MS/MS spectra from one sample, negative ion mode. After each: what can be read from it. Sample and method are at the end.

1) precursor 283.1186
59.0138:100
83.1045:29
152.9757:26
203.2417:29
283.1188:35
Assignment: Tentative composition C14H19O6-. A better scan would help confirm this. The spectrum may be mixed. RT = 39 s CE 30.
Assigned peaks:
  59.0138 C2H3O2-
  283.1188 C14H19O6- (precursor)

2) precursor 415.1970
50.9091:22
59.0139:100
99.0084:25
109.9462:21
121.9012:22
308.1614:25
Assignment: Ion formula C20H31O9-; adduct and structure open. A better scan would help confirm this. The spectrum may be mixed. RT = 39 s CE 30.
Assigned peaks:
  59.0139 C2H3O2-
  99.0084 C4H3O3-

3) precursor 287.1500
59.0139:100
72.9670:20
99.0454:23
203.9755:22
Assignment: Tentative composition C14H23O6-. The spectrum may be mixed. RT = 38 s CE 30.
Assigned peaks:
  59.0139 C2H3O2-
  99.0454 C5H7O2-

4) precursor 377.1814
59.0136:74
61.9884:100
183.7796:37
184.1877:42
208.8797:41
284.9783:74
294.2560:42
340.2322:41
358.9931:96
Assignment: Tentative composition C17H29O9-. A better scan would help confirm this. Much of the strong signal is not assigned to this ion. The spectrum may be mixed. RT = 39 s CE 30.

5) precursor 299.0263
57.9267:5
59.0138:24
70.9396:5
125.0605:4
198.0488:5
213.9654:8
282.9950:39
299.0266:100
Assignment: Unassigned. The spectrum may be mixed. RT = 39 s CE 30.

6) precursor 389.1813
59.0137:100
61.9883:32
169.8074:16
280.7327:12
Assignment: Tentative composition C18H29O9-. The spectrum may be mixed. RT = 39 s CE 30.
Assigned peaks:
  59.0137 C2H3O2-

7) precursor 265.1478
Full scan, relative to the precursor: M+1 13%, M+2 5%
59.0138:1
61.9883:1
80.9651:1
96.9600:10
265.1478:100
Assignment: Tentative composition C12H25O4S-. Likely class: Organic sulfuric acids and derivatives. A better scan would help confirm this. RT = 39 s CE 30.
Assigned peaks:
  59.0138 C2H3O2-
  80.9651 HO3S-
  96.9600 HO4S-
  265.1478 C12H25O4S- (precursor)

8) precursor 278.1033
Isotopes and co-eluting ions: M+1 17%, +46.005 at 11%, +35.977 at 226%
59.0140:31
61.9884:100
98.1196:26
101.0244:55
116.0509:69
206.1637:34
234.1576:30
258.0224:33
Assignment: Tentative composition C14H16NO5-. Another ion of the same compound would help confirm this. RT = 39 s CE 30.
Assigned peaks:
  59.0140 C2H3O2-
  101.0244 C4H5O3-
  116.0509 C8H6N-

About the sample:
Source: Caenorhabditis elegans
Mass spectrometer: Thermo Orbitrap ID-X Tribrid
Study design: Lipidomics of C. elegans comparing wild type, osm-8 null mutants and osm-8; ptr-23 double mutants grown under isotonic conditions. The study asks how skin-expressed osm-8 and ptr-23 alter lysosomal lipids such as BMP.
Time: day 1 adult
Material: whole worms (day 1 adults)
Genotype: osm-8(dr170) mutant
Method: negative mode lipidomics, C18
Medium: NGM plates with OP50, 51 mM NaCl
Dataset: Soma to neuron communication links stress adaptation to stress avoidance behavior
